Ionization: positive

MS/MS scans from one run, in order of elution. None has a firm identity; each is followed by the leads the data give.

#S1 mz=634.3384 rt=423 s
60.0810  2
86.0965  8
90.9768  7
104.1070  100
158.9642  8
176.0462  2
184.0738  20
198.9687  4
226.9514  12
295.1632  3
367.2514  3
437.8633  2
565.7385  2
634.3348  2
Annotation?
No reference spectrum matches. Formula: undetermined. By mass alone: 104.1070 C5H14NO+, 86.0965 C5H12N+. Commonly read as 104.1070 (choline), though other structures fit.

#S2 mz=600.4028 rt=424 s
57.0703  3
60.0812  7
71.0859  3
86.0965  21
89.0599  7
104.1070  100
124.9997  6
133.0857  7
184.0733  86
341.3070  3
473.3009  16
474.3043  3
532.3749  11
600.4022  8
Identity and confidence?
A weak lead: LPC 24:4, C32H59NO7P, [M]+.

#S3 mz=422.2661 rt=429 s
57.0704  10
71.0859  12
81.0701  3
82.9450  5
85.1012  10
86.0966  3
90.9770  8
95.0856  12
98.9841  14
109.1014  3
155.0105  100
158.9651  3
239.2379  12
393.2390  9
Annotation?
Best ion formula, uncertain: C25H37NNaO3+. Another ion of the same compound would help confirm this.

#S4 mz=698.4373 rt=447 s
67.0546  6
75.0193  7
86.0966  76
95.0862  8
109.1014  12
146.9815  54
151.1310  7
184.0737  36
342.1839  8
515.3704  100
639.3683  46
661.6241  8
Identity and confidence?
Best ion formula, uncertain: C35H66NNaO9P+.

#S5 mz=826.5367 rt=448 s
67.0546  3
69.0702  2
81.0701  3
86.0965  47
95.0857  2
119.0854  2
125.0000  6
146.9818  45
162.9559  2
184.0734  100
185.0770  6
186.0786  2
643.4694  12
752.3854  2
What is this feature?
Best ion formula, uncertain: C46H78NNaO8P+. Class: Glycerophospholipids. This scan alone may not settle the call.

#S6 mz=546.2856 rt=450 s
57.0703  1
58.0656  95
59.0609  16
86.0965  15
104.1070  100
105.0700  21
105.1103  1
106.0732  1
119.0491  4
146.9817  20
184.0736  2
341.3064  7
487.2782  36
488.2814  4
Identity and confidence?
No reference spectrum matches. Formula: undetermined. By mass alone: 105.0700 C8H9+, 104.1070 C5H14NO+, 86.0965 C5H12N+, 59.0609 C2H7N2+, 58.0656 C3H8N+. Commonly read as 104.1070 (choline), though other structures fit.

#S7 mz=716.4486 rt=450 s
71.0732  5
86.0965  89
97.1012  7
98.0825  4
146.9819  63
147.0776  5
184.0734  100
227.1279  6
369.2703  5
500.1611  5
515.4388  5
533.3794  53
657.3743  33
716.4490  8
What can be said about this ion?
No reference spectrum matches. Formula: undetermined. Precursor loses C3H9N to 657.3743. By mass alone: 97.1012 C7H13+, 86.0965 C5H12N+.

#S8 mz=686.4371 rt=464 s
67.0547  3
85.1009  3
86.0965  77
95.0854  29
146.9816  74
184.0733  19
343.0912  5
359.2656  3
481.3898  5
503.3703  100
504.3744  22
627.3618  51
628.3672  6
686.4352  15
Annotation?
Probably PC 26:1;O, C34H66NO9P, as [M+Na]+.

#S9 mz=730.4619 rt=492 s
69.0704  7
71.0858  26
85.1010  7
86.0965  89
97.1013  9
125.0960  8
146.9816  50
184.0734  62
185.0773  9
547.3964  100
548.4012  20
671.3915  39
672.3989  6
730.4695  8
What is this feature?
Fragments: 547.3964 C31H56NaO6+, 146.9816 C2H5NaO4P+, 86.0965 C5H12N+. A weak lead: PC 28:1;O2, C36H70NO10P, [M+Na]+.

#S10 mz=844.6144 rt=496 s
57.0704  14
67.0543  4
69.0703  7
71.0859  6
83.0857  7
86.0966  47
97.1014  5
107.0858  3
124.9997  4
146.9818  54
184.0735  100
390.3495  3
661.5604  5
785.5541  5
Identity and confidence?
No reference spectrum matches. Formula: undetermined. By mass alone: 86.0966 C5H12N+, 83.0857 C6H11+, 71.0859 C5H11+, 69.0703 C5H9+, 57.0704 C4H9+.

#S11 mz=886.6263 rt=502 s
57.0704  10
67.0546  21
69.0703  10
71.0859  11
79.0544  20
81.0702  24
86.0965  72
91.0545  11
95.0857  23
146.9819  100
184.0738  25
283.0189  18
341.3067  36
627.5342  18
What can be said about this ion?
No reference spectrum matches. Formula: undetermined. By mass alone: 95.0857 C7H11+, 91.0545 C7H7+, 86.0965 C5H12N+, 81.0702 C6H9+, 79.0544 C6H7+, 71.0859 C5H11+, 67.0546 C5H7+, 57.0704 C4H9+.

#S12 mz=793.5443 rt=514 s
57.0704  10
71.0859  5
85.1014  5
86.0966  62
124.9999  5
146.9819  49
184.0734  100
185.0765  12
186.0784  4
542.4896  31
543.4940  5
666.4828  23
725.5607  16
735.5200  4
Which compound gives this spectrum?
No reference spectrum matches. Formula: undetermined. By mass alone: 86.0966 C5H12N+, 71.0859 C5H11+, 57.0704 C4H9+.

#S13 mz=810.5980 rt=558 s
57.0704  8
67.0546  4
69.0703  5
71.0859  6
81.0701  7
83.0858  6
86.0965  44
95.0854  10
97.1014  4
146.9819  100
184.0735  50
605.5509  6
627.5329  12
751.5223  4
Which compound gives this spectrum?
Best ion formula, uncertain: C46H85NO8P+. Class: Glycerophospholipids. This scan alone may not settle the call.
